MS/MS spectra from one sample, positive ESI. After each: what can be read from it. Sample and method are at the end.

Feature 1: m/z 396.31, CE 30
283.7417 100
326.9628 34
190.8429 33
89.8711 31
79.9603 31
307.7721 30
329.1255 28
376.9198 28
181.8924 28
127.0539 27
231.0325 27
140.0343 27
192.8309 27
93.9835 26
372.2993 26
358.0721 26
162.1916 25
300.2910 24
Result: No formula scored well. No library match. RT 2.2 min.

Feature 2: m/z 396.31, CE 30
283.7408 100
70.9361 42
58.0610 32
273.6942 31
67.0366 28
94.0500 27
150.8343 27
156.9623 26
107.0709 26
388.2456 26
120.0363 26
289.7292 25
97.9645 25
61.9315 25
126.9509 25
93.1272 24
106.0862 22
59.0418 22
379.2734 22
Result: No formula scored well. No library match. RT 4.6 min.

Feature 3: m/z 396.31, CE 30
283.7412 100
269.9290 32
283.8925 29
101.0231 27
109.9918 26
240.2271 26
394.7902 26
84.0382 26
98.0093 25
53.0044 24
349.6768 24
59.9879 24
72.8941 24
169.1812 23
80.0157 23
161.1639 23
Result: No formula scored well. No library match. RT 4.5 min.

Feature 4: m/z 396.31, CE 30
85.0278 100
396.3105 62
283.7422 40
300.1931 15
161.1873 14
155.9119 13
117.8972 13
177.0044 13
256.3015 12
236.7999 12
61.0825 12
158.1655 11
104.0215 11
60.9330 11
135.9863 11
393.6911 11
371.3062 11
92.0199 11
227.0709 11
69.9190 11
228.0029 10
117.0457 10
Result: No formula scored well. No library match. RT 0.8 min.

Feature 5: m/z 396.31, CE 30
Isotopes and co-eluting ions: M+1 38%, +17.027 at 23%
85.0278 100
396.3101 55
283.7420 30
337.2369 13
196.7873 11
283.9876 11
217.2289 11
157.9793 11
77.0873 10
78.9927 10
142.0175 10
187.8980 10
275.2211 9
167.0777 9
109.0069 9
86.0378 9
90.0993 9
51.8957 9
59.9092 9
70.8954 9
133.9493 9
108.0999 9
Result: No formula scored well. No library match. RT 0.9 min.

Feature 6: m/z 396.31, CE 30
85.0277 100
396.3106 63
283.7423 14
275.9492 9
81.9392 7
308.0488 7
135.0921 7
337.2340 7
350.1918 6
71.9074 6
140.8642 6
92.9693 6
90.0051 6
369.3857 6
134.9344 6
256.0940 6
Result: No formula scored well. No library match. RT 0.8 min.

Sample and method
Organism: Homo sapiens
Mass spectrometer: Thermo LTQ XL
Material: lung tissue
Method: reversed phase C18 UPLC, LTQ XL
Sample metadata: chromatography: Reversed phase; ACQUITY UPLC BEH C18 (50 x 2.1mm,1.7um)
Title: Tissue Lipidomic Profiling for Detection of Non-Small Cell Lung Cancer
Repository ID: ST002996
